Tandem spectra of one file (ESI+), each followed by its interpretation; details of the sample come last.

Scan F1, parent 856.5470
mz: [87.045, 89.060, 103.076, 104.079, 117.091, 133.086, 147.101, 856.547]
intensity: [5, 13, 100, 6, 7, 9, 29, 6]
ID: [M+NH4]+ of C38H78O19; best candidate, uncertain: COCCOCCOCCOCCOCCOCCOCCOCCOCCOCCOCCOCCOCCOCCOCCOCCOCCOCCOC. Estimated probability 0.66. It comes off at 3.5 min.
Peak assignments: m/z 87.045 C4H7O2+; m/z 89.060 C4H9O2+; m/z 103.076 C5H11O2+; m/z 117.091 C6H13O2+; m/z 133.086 C6H13O3+; m/z 147.101 C7H15O3+; m/z 856.547 C38H82NO19+ (precursor)
Possible structures for C38H78O19 [M+NH4]+ (probability): COCCOCCOCCOCCOCCOCCOCCOCCOCCOCCOCCOCCOCCOCCOCCOCCOCCOCCOC (0.66); none of these (0.34)

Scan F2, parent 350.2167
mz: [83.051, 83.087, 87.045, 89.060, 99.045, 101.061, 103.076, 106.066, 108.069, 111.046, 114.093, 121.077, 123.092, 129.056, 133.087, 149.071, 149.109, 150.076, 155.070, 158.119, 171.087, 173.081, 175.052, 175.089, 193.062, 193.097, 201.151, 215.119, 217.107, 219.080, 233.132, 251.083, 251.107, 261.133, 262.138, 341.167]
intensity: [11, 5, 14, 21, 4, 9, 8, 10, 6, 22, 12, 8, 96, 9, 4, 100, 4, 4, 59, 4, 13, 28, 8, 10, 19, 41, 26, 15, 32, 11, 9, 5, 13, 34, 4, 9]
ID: Low-mass fragments fit 89.060 C4H9O2+, 87.045 C4H7O2+, 83.087 C6H11+. It comes off at 3.5 min.

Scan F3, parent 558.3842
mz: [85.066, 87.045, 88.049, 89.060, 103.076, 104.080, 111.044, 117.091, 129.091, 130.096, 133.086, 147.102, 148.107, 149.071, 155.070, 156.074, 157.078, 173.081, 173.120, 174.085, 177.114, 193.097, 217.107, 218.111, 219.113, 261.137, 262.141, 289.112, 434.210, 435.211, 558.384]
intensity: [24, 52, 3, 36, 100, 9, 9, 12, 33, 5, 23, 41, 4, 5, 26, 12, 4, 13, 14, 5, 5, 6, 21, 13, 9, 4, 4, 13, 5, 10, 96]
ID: Ion C26H56NO11+, likely [M+NH4]+ of C26H52O11; structure open. A better scan would help confirm this. Estimated probability 0.78. It comes off at 3.5 min.
Peak assignments: m/z 85.066 C5H9O+; m/z 87.045 C4H7O2+; m/z 89.060 C4H9O2+; m/z 103.076 C5H11O2+; m/z 111.044 C6H7O2+; m/z 117.091 C6H13O2+; m/z 129.091 C7H13O2+; m/z 133.086 C6H13O3+; m/z 147.102 C7H15O3+; m/z 173.081 C8H13O4+; m/z 177.114 C8H17O4+; m/z 217.107 C10H17O5+; m/z 289.112 C9H21O10+; m/z 558.384 C26H56NO11+ (precursor)
Possible structures (probability): COCCOCCOCCOCCOCCOCCOCCOCCOCCCCC(=O)OC(C)(C)C as [M+NH4]+ (in silico) (0.06); CCCNCCOCCOCCOCCOCCOCCOCCOCCOCCOCCOCCOC as [M+H]+ (0.05); none of these (0.89)

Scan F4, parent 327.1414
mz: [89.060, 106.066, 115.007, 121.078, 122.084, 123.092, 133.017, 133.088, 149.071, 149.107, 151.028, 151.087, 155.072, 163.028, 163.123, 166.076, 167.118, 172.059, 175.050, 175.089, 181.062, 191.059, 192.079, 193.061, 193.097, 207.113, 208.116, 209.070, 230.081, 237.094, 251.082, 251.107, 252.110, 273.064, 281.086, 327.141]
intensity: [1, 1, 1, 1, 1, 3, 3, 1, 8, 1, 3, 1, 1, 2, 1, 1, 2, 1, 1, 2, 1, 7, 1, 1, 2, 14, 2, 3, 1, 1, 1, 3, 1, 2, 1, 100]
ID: Reads as calcium adduct ion (CaC14H27N2O2S+). Estimated probability 0.51. It comes off at 3.5 min.

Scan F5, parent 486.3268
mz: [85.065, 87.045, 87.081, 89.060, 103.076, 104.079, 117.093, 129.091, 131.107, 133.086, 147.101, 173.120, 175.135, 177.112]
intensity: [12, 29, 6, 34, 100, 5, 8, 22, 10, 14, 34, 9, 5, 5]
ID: [M+NH4]+ of C22H44O10; best candidate, uncertain: C=CCOCCOCCOCCOCCOCCOCCOCCOCCOCCOC. Estimated probability 0.61. It comes off at 3.5 min.
Peak assignments: m/z 85.065 C5H9O+; m/z 87.045 C4H7O2+; m/z 87.081 C5H11O+; m/z 89.060 C4H9O2+; m/z 103.076 C5H11O2+; m/z 117.093 C6H13O2+; m/z 129.091 C7H13O2+; m/z 131.107 C7H15O2+; m/z 133.086 C6H13O3+; m/z 147.101 C7H15O3+; m/z 175.135 C9H19O3+; m/z 177.112 C8H17O4+
Possible structures for C22H44O10 [M+NH4]+ (probability): C=CCOCCOCCOCCOCCOCCOCCOCCOCCOCCOC (0.61); none of these (0.39)

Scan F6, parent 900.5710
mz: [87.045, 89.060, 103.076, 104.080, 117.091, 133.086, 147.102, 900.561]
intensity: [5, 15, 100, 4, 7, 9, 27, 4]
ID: Ion C40H86NO20+, likely [M+NH4]+ of C40H82O20; structure open. Estimated probability 0.80. It comes off at 3.6 min.
Peak assignments: m/z 87.045 C4H7O2+; m/z 89.060 C4H9O2+; m/z 103.076 C5H11O2+; m/z 117.091 C6H13O2+; m/z 133.086 C6H13O3+; m/z 147.102 C7H15O3+
Possible structures for C40H82O20 [M+NH4]+ (probability): COCCOCCOCCOCCOCCOCCOCCOCCOCCOCCOCCOCCOCCOCCOCCOCCOCCOCCOCCOC (in silico) (0.17); none of these (0.83)

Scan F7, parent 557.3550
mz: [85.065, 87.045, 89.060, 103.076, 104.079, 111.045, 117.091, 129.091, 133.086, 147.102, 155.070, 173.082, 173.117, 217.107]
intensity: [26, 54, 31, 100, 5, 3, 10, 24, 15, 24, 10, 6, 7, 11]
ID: [M+H]+ of C26H52O12; best candidate, uncertain: C=CCOCCOCCOCCOCCOCCOCCOCCOCCOCCOCCOCCOC. Class: Organooxygen compounds. Estimated probability 0.60. It comes off at 3.6 min.
Peak assignments: m/z 85.065 C5H9O+; m/z 87.045 C4H7O2+; m/z 89.060 C4H9O2+; m/z 103.076 C5H11O2+; m/z 117.091 C6H13O2+; m/z 129.091 C7H13O2+; m/z 133.086 C6H13O3+; m/z 147.102 C7H15O3+; m/z 173.082 C8H13O4+; m/z 173.117 C9H17O3+; m/z 217.107 C10H17O5+
Possible structures for C26H52O12 [M+H]+ (probability): C=CCOCCOCCOCCOCCOCCOCCOCCOCCOCCOCCOCCOC (0.60); COCCOCCOCCOCCOCCOCCOCCOCCOCCOCCOC1CCCCO1 (0.06); C=COCCCOCCOCCOCCOCCOCCOCCOCCOCCOCCOCCOC (0.03); none of these (0.31)

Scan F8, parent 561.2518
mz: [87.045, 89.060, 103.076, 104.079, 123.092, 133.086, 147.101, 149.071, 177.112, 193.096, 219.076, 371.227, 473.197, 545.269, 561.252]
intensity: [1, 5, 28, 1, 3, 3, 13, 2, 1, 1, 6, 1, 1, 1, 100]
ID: Ion C24H42NaO13+, likely [M+Na]+ of C24H42O13; structure open. This ion alone may not settle the call. Estimated probability 0.83. It comes off at 3.6 min.
Peak assignments: m/z 87.045 C4H7O2+; m/z 89.060 C4H9O2+; m/z 103.076 C5H11O2+; m/z 133.086 C6H13O3+; m/z 147.101 C7H15O3+; m/z 561.252 C24H42NaO13+ (precursor)

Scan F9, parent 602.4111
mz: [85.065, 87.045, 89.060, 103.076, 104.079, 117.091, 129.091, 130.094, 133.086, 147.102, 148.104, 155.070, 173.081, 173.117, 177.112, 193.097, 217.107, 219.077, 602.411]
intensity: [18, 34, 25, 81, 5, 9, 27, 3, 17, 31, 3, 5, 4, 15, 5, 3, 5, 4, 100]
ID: Best ion formula, uncertain: C28H60NO12+. Estimated probability 0.60. It comes off at 3.6 min.
Peak assignments: m/z 85.065 C5H9O+; m/z 87.045 C4H7O2+; m/z 89.060 C4H9O2+; m/z 103.076 C5H11O2+; m/z 117.091 C6H13O2+; m/z 129.091 C7H13O2+; m/z 133.086 C6H13O3+; m/z 147.102 C7H15O3+; m/z 173.081 C8H13O4+; m/z 173.117 C9H17O3+; m/z 177.112 C8H17O4+; m/z 217.107 C10H17O5+; m/z 602.411 C28H60NO12+ (precursor)
Possible structures for C28H56O12 [M+NH4]+ (probability): C=CCOCCOCCOCCOCCOCCOCCOCCOCCOCCOCCOCCOC(C)C (0.11); none of these (0.89)

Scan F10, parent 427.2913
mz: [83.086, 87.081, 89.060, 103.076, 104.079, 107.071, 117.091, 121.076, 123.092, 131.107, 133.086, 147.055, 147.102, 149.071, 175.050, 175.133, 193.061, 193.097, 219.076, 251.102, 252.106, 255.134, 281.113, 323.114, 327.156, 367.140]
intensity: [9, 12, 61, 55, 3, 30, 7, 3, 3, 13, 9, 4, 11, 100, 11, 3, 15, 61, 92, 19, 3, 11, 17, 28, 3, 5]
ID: Best ion formula, uncertain: C20H43O9+. Much of the strong signal is not assigned to this ion. It comes off at 3.6 min.

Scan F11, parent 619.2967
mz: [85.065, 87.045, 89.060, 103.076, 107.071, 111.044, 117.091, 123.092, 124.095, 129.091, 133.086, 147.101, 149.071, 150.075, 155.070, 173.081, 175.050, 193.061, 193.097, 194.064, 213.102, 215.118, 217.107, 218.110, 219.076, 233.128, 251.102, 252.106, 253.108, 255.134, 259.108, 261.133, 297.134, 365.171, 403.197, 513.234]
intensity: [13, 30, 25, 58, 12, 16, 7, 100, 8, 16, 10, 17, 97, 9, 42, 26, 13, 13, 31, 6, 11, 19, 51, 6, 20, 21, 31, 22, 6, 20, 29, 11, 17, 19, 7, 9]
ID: Low-mass fragments fit 89.060 C4H9O2+, 87.045 C4H7O2+. It comes off at 3.6 min.

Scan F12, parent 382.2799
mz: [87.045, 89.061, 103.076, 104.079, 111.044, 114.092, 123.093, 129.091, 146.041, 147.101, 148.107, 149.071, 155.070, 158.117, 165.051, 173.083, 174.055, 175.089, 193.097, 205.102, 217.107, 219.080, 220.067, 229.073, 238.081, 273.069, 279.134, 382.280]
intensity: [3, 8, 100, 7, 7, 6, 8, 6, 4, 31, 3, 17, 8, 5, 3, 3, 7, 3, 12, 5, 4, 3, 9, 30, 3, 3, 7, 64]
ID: Best ion formula, uncertain: C18H40NO7+. A better scan would help confirm this. Estimated probability 0.75. It comes off at 3.6 min.
Peak assignments: m/z 89.061 C4H9O2+; m/z 103.076 C5H11O2+; m/z 111.044 C6H7O2+; m/z 114.092 C6H12NO+; m/z 129.091 C7H13O2+; m/z 147.101 C7H15O3+; m/z 158.117 C8H16NO2+; m/z 382.280 C18H40NO7+ (precursor)

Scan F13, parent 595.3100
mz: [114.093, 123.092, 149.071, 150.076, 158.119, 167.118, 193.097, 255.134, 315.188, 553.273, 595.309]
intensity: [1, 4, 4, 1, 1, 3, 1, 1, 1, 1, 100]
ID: Composition C26H52KO12+; not identified further. This ion alone may not settle the call. It comes off at 3.6 min.

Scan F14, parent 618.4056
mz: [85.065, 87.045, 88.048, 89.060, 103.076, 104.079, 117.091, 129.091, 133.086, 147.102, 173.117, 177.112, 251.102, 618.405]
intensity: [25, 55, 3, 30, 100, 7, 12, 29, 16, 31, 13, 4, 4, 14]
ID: [M+NH4]+ of C28H56O13; best candidate, uncertain: C=CCOCCOCCOCCOCCOCCOCCOCCOCCOCCOCCOCCOCCOC. Estimated probability 0.58. It comes off at 3.6 min.
Peak assignments: m/z 85.065 C5H9O+; m/z 87.045 C4H7O2+; m/z 89.060 C4H9O2+; m/z 103.076 C5H11O2+; m/z 117.091 C6H13O2+; m/z 129.091 C7H13O2+; m/z 133.086 C6H13O3+; m/z 147.102 C7H15O3+; m/z 173.117 C9H17O3+; m/z 618.405 C28H60NO13+ (precursor)
Possible structures for C28H56O13 [M+NH4]+ (probability): C=CCOCCOCCOCCOCCOCCOCCOCCOCCOCCOCCOCCOCCOC (0.58); COCCOCCOCCOCCOCCOCCOCCOCCOCCOCCOCCOC1CCCCO1 (0.05); C=COCCCOCCOCCOCCOCCOCCOCCOCCOCCOCCOCCOCCOC (0.03); none of these (0.34)

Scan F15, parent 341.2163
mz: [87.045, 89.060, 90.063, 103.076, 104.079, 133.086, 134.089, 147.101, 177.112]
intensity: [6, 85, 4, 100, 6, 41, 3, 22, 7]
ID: [M+H]+ of C15H32O8; a weak lead is COCCOCCOCCOCCOCCOCCOCCO or something close to it. Estimated probability 0.52. It comes off at 3.6 min.
Peak assignments: m/z 87.045 C4H7O2+; m/z 89.060 C4H9O2+; m/z 103.076 C5H11O2+; m/z 133.086 C6H13O3+; m/z 147.101 C7H15O3+ (loss of C8H18O5); m/z 177.112 C8H17O4+ (loss of C7H16O4)
Possible structures for C15H32O8 [M+H]+ (probability): COCCOCCOCCOCCOCCOCCOCCO (0.50); none of these (0.50)

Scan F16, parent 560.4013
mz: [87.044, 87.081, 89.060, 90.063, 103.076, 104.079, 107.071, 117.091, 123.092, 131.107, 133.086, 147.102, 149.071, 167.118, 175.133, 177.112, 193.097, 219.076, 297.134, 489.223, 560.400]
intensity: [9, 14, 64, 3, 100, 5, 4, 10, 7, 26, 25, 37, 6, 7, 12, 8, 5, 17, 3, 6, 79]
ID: Best ion formula, uncertain: C26H58NO11+. Estimated probability 0.54. It comes off at 3.7 min.
Peak assignments: m/z 87.044 C4H7O2+; m/z 87.081 C5H11O+; m/z 89.060 C4H9O2+; m/z 103.076 C5H11O2+; m/z 107.071 C4H11O3+; m/z 117.091 C6H13O2+; m/z 131.107 C7H15O2+; m/z 133.086 C6H13O3+; m/z 147.102 C7H15O3+; m/z 175.133 C9H19O3+; m/z 177.112 C8H17O4+; m/z 560.400 C26H58NO11+ (precursor)

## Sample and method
Species: Homo sapiens
MS platform: Q Exactive
Study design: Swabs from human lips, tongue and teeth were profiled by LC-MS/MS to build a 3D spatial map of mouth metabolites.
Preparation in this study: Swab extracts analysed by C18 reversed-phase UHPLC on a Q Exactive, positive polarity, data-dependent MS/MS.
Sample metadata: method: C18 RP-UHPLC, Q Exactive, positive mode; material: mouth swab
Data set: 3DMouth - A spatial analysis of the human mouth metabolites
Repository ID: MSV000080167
